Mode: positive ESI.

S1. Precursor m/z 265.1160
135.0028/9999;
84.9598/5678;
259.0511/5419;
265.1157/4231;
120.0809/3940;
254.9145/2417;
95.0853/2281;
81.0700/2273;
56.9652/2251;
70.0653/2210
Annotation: By mass alone: 120.0809 C8H10N+, 95.0853 C7H11+, 81.0700 C6H9+, 70.0653 C4H8N+. No confident formula. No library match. RT 1.8 min.

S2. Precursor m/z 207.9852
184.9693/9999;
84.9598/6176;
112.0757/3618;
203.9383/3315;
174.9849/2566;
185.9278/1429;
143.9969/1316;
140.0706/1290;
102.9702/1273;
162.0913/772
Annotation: Reads as calcium adduct ion (CaC6H6N3OS+). RT 1.9 min.

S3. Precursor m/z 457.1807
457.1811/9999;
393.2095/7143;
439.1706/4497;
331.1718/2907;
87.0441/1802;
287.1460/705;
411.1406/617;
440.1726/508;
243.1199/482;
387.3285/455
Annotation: Mass differences fit H2O to 439.1706. By mass alone: 87.0441 C4H7O2+. Ranked ion formulas (unconfirmed): C16H35NaO11P+, score 0.30; C22H34O6PS+, score 0.09. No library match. RT 1.9 min.

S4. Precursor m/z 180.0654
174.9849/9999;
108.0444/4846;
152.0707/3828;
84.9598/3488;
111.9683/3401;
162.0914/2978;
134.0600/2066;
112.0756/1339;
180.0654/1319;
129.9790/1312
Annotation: Tentative composition C9H10NO3+. Much of the strong signal is not assigned to this ion. RT 1.9 min.

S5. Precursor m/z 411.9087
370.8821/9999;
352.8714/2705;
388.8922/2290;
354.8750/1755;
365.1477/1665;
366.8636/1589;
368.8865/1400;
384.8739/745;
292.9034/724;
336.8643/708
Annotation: Reads as inorganic or metal-containing ion. RT 1.9 min.

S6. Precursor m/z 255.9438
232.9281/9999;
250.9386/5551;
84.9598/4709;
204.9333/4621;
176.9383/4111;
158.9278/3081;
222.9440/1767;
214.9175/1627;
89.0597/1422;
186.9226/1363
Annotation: Reads as inorganic or metal-containing ion. RT 1.9 min.

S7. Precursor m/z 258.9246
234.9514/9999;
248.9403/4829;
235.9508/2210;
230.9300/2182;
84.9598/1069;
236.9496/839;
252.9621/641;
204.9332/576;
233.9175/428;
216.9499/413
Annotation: Reads as inorganic or metal-containing ion. RT 1.9 min.

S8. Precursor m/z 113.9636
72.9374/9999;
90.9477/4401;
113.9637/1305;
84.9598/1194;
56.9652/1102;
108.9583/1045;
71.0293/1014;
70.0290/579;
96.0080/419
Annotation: Reads as iron adduct ion (FeC2H4NO+). RT 1.9 min.

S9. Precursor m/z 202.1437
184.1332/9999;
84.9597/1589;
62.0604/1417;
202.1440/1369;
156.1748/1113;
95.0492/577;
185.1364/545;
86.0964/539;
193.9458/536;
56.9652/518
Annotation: Tentative composition C10H20NO3+. RT 1.9 min.
Annotated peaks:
- 62.0604 C2H8NO+
- 86.0964 C5H12N+
- 95.0492 C6H7O+
- 184.1332 C10H18NO2+
- 202.1440 C10H20NO3+ precursor

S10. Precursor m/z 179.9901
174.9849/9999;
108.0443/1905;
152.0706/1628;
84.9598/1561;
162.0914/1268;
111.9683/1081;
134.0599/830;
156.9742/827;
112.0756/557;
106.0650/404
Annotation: No confident formula. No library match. RT 1.9 min.

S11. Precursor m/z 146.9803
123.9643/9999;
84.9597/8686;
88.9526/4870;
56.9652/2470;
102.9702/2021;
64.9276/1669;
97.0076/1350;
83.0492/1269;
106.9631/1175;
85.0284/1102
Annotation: Reads as inorganic or metal-containing ion. A better scan would help confirm this. RT 1.9 min.

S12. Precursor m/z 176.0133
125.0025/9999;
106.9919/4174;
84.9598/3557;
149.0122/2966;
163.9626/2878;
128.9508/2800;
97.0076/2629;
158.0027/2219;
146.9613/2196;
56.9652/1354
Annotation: Reads as calcium adduct ion (CaC6H6N3O+). RT 2.0 min.

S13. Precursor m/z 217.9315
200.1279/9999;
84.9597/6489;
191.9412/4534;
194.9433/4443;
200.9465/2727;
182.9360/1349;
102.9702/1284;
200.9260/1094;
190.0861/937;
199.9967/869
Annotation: Reads as inorganic or metal-containing ion. RT 2.0 min.

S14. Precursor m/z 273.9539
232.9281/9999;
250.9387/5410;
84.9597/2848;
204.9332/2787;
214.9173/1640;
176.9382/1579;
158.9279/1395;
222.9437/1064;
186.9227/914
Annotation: Reads as inorganic or metal-containing ion. RT 2.0 min.

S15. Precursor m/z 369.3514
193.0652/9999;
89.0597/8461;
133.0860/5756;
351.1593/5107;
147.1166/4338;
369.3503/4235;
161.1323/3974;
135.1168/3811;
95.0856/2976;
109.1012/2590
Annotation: Tentative composition C27H45+. RT 2.0 min.

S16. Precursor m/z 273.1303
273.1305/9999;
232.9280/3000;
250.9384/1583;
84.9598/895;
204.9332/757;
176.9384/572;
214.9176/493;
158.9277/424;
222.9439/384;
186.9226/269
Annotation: Reads as inorganic or metal-containing ion. RT 2.0 min.

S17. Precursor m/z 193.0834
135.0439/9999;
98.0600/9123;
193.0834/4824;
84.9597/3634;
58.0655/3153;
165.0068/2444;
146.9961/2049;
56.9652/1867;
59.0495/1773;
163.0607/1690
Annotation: Ion formula C9H14NaO3+; adduct and structure open. This ion alone may not settle the call. Much of the strong signal is not assigned to this ion. RT 2.0 min.

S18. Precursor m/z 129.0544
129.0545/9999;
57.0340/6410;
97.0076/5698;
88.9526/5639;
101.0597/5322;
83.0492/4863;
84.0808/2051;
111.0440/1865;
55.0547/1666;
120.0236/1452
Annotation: Mass differences fit H2O to 111.0440, CO to 101.0597, CH2O2 to 83.0492, C2H2O3 to 55.0547. By mass alone: 111.0440 C6H7O2+, 101.0597 C5H9O2+, 83.0492 C5H7O+, 57.0340 C3H5O+, 55.0547 C4H7+. No confident formula. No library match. RT 2.0 min.

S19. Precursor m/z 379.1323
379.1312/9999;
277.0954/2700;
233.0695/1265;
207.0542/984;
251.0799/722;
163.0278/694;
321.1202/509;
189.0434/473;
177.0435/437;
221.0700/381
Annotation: Reads as metal adduct ion. RT 2.0 min.

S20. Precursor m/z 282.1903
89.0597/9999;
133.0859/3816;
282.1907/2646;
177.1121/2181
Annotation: [M+NH4]+ of C12H24O6, probably 18-Crown-6, C1COCCOCCOCCOCCOCCO1. RT 2.1 min.
Annotated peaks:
- 89.0597 C4H9O2+
- 177.1121 C8H17O4+
- 282.1907 C12H28NO6+ precursor
Candidates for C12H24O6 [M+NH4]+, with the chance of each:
- 18-Crown-6, C1COCCOCCOCCOCCOCCO1, p=0.79
- none of these, p=0.21

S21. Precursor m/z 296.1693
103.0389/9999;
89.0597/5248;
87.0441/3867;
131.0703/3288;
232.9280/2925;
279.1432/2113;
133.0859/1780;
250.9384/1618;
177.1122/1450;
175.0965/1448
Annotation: [M+NH4]+ of C12H22O7; best candidate, uncertain: 1,4,7,10,13,16-hexaoxacyclooctadecan-2-one, O=C1COCCOCCOCCOCCOCCO1. RT 2.1 min.
Annotated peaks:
- 87.0441 C4H7O2+
- 89.0597 C4H9O2+
- 103.0389 C4H7O3+
- 131.0703 C6H11O3+
- 175.0965 C8H15O4+
- 177.1122 C8H17O4+
- 279.1432 C12H23O7+
Candidates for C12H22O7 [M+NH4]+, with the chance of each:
- 1,4,7,10,13,16-hexaoxacyclooctadecan-2-one, O=C1COCCOCCOCCOCCOCCO1, p=0.64
- none of these, p=0.36

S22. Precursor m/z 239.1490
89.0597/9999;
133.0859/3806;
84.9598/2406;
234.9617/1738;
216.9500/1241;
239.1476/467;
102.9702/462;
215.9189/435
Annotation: [M+H]+ of C10H22O6, probably pentaethylene glycol, OCCOCCOCCOCCOCCO. Likely class: Organooxygen compounds. RT 2.1 min.
Annotated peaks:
- 89.0597 C4H9O2+ from *CCOCCO
- 239.1476 C10H23O6+ precursor
Candidates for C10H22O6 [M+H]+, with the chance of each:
- pentaethylene glycol, OCCOCCOCCOCCOCCO, p=0.86
- none of these, p=0.14

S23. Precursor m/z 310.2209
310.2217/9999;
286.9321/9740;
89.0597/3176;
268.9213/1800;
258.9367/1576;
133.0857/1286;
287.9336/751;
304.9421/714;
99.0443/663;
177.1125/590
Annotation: Tentative composition C14H32NO6+. A better scan would help confirm this. RT 2.1 min.

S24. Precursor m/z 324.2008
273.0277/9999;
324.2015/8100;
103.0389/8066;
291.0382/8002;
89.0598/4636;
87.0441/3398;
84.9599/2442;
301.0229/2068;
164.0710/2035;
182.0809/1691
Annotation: Tentative composition C14H30NO7+. This ion alone may not settle the call. RT 2.2 min.

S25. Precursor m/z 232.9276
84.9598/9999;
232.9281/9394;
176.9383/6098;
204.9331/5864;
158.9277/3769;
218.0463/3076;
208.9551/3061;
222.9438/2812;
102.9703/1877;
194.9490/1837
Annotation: Reads as inorganic or metal-containing ion. RT 2.2 min.

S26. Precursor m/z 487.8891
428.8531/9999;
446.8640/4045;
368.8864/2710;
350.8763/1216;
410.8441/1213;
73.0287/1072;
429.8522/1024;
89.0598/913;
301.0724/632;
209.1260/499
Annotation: Reads as inorganic or metal-containing ion. RT 2.2 min.

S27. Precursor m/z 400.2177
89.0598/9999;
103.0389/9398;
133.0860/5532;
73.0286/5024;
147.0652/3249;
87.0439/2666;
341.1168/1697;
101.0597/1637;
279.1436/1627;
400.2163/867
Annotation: C16H34NO10+; most likely C16H30O10 as [M+NH4]+. No structure assigned. RT 2.2 min.
Annotated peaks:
- 73.0286 C3H5O2+
- 87.0439 C4H7O2+
- 89.0598 C4H9O2+
- 101.0597 C5H9O2+
- 103.0389 C4H7O3+
- 147.0652 C6H11O4+
- 279.1436 C12H23O7+
- 400.2163 C16H34NO10+ precursor

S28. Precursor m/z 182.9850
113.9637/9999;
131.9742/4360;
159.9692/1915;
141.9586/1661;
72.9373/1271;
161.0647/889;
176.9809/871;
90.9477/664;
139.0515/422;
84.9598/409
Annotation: Reads as inorganic or metal-containing ion. RT 2.2 min.

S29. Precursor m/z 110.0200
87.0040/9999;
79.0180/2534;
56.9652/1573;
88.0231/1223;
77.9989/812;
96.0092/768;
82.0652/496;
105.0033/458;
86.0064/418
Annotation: Reads as magnesium adduct ion (MgC2H4N3O+). A better scan would help confirm this. RT 2.2 min.

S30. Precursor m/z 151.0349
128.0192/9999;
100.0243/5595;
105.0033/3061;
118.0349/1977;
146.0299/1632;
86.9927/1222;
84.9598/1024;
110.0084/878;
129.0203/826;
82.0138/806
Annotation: Reads as magnesium adduct ion (MgC5H7N2O2+). A better scan would help confirm this. RT 2.2 min.

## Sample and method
Source: Homo sapiens
Mass spectrometer: Q Exactive
Study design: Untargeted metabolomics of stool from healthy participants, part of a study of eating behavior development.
Run details: material: stool; extract: ethanol-water (9:1); method: C18 RP-UHPLC, Q Exactive, positive mode; clinical group: healthy
Data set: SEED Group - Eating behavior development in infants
Tags: Metabolomics
